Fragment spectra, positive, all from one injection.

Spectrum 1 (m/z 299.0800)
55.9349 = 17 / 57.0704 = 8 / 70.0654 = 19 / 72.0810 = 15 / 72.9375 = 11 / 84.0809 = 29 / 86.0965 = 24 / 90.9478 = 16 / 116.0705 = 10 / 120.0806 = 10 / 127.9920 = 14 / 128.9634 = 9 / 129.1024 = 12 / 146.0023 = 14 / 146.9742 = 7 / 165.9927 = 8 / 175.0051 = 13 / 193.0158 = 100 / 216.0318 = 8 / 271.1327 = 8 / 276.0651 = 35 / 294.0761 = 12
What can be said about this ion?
Reads as iron adduct ion (FeC12H21NO4+). Observed at 133 s.

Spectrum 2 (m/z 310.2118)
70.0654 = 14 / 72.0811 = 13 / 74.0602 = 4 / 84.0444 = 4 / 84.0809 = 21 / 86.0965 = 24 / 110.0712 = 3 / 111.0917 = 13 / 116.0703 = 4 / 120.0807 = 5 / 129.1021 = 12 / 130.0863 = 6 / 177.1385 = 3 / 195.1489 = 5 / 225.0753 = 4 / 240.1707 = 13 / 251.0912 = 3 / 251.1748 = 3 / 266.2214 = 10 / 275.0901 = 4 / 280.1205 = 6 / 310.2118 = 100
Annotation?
Mass differences fit CO2 to 266.2214. Best ion formula, uncertain: C16H28N3O3+. Observed at 133 s.

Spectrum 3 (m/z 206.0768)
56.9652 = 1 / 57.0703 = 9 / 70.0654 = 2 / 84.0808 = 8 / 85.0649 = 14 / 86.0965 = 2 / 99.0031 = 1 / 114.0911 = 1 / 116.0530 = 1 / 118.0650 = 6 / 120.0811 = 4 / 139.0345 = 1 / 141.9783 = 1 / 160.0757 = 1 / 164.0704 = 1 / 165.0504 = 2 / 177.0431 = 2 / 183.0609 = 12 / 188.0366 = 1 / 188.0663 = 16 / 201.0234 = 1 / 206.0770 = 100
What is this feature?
Mass differences fit H2O to 188.0663. By mass alone: 120.0811 C8H10N+. No formula scored well. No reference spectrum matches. Observed at 134 s.

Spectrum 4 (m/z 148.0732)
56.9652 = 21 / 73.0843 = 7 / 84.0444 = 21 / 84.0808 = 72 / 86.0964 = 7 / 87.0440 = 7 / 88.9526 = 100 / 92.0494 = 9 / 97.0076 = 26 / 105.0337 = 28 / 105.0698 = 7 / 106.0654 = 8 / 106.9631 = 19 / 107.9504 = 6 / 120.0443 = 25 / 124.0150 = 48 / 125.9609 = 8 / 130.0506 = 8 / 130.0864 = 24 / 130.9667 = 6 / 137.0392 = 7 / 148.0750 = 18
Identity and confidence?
By mass alone: 106.0654 C7H8N+, 92.0494 C6H6N+, 87.0440 C4H7O2+, 84.0808 C5H10N+, 84.0444 C4H6NO+. No formula scored well. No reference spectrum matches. Observed at 134 s.

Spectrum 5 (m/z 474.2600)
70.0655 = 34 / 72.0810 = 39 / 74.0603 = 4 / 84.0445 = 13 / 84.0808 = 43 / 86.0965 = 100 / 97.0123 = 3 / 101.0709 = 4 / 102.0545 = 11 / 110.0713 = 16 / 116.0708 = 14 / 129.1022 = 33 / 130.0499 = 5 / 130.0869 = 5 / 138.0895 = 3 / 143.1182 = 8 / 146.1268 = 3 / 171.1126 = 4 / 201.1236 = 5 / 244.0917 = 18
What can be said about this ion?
Tentatively Di-dihydrocaffeoyl spermidine, O=C(CCc1ccc(O)c(O)c1)NCCCCNCCCNC(=O)CCc1ccc(O)c(O)c1 or a related isomer (C25H35N3O6, [M+H]+). This scan alone may not settle the call. Observed at 134 s.
Chance of each structure for C25H35N3O6 [M+H]+: Di-dihydrocaffeoyl spermidine, O=C(CCc1ccc(O)c(O)c1)NCCCCNCCCNC(=O)CCc1ccc(O)c(O)c1, p=44%; NCCCCN(CCCNC(=O)CCc1ccc(O)c(O)c1)C(=O)CCc1ccc(O)c(O)c1, p=3%; something else, p=53%

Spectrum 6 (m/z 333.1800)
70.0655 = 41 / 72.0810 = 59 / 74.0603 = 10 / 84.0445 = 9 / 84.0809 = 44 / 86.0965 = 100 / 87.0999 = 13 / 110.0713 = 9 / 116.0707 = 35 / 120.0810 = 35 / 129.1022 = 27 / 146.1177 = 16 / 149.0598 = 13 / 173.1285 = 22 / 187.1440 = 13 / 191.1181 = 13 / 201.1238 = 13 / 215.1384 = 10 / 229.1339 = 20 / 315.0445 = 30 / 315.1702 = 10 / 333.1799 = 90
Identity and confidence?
Mass differences fit H2O to 315.1702. Best ion formula, uncertain: C18H25N2O4+. Observed at 134 s.

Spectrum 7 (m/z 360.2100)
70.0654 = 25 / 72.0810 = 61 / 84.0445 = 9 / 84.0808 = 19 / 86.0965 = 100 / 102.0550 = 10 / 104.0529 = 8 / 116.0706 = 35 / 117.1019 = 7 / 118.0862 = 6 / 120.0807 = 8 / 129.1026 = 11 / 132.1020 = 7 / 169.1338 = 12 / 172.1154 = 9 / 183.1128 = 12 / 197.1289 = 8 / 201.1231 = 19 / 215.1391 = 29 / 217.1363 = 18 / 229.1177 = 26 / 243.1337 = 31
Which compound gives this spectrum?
By mass alone: 116.0706 C5H10NO2+, 86.0965 C5H12N+, 84.0808 C5H10N+, 72.0810 C4H10N+, 70.0654 C4H8N+. No formula scored well. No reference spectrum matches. Observed at 135 s.

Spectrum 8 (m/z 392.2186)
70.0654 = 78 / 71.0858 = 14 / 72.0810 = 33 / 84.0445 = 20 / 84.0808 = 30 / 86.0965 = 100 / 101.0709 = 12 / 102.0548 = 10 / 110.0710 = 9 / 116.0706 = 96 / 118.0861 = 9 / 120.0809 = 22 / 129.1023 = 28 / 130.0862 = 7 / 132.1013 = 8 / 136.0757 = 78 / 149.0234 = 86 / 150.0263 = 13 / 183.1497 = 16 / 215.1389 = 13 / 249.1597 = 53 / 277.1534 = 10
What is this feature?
Tentatively Ile-Tyr-Pro, CCC(C)C(N)C(=O)NC(Cc1ccc(O)cc1)C(=O)N1CCCC1C(=O)O or a related isomer (C20H29N3O5, [M+H]+). Likely class: Carboxylic acids and derivatives. Observed at 135 s.
Chance of each structure for C20H29N3O5 [M+H]+: Ile-Tyr-Pro, CCC(C)C(N)C(=O)NC(Cc1ccc(O)cc1)C(=O)N1CCCC1C(=O)O, p=11%; Leu-Tyr-Pro, CC(C)CC(N)C(=O)NC(Cc1ccc(O)cc1)C(=O)N1CCCC1C(=O)O, p=9%; something else, p=80%

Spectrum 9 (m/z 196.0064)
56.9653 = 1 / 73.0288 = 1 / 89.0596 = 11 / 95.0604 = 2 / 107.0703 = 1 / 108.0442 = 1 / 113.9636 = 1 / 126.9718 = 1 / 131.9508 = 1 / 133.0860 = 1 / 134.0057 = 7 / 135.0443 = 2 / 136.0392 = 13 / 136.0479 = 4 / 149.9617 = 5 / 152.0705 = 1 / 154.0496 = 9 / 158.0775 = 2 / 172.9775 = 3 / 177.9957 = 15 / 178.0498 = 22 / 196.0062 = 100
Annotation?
Mass differences fit H2O to 177.9957. Best ion formula, uncertain: C8H6NO3S+. Observed at 136 s.

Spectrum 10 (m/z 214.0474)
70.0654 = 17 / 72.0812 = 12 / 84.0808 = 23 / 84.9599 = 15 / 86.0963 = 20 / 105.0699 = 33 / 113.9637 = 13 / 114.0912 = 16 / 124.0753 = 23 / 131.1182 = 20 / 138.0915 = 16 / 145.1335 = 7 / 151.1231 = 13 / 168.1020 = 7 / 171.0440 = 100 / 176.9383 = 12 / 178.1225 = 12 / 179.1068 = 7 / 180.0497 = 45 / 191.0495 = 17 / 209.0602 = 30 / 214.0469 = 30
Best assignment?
The ion is C10H9NNaO3+. Another ion of the same compound would help confirm this. Much of the strong signal is not assigned to this ion. Observed at 137 s.

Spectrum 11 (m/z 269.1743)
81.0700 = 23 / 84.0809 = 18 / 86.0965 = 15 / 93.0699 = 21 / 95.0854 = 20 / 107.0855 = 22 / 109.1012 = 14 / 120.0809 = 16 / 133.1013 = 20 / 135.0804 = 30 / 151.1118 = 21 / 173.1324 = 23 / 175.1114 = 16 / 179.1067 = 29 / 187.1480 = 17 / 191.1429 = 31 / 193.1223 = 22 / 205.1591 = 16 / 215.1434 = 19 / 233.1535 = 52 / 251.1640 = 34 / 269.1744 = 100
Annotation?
Mass differences fit H2O to 251.1640, 2 H2O to 233.1535, 3 H2O to 215.1434, CH2O2 + H2O to 205.1591. By mass alone: 151.1118 C10H15O+, 135.0804 C9H11O+, 107.0855 C8H11+, 93.0699 C7H9+, 81.0700 C6H9+. No formula scored well. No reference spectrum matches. Observed at 138 s.

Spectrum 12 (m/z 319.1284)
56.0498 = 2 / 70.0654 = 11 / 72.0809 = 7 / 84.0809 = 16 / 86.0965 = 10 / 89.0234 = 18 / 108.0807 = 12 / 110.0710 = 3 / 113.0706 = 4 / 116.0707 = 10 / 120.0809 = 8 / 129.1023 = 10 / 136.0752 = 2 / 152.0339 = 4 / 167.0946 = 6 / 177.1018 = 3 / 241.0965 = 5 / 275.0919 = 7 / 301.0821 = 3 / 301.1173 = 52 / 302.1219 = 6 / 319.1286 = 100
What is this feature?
Mass differences fit H2O to 301.1173. Best ion formula, uncertain: C16H19N2O5+. This spectrum alone may not be enough to confirm it. Observed at 138 s.

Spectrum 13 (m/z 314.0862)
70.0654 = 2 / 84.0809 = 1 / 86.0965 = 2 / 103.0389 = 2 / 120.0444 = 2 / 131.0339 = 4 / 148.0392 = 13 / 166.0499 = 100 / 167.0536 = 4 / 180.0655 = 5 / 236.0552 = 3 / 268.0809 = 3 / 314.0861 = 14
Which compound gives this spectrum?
Tentatively CC(O)(CC(Nc1cc(C(=O)O)ccc1O)C(=O)O)C(=O)O or a related isomer (C13H15NO8, [M+H]+). Observed at 138 s.
Chance of each structure for C13H15NO8 [M+H]+: CC(O)(CC(Nc1cc(C(=O)O)ccc1O)C(=O)O)C(=O)O, p=31%; something else, p=69%

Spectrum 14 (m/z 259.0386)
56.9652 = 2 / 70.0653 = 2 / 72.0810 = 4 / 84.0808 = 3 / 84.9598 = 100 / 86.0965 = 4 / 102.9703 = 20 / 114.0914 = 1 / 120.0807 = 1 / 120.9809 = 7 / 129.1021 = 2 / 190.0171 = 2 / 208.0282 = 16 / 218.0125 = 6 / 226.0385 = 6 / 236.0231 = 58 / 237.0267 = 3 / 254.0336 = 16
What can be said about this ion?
Reads as calcium adduct ion (CaC11H11N2O3+). Observed at 139 s.

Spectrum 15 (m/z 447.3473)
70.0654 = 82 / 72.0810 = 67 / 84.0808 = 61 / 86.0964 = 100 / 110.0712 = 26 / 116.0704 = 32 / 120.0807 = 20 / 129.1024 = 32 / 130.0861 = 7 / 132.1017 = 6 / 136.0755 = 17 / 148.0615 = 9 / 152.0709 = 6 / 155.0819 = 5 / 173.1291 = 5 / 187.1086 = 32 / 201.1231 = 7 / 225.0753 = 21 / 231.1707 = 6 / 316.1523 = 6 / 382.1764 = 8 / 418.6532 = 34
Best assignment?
By mass alone: 129.1024 C6H13N2O+, 86.0964 C5H12N+, 84.0808 C5H10N+, 72.0810 C4H10N+, 70.0654 C4H8N+. No formula scored well. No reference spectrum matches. Observed at 139 s.

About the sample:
Organism or sample type: Homo sapiens
Instrument: Q Exactive
Preparation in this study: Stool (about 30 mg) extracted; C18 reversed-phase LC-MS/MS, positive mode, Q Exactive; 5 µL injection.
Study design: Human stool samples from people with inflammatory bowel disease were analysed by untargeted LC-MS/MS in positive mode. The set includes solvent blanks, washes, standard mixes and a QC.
Run details: clinical group: inflammatory bowel disease; material: feces; method: C18 reversed-phase, positive mode, Q Exactive
Title: SEED - Hyperbaric
Tags: stool
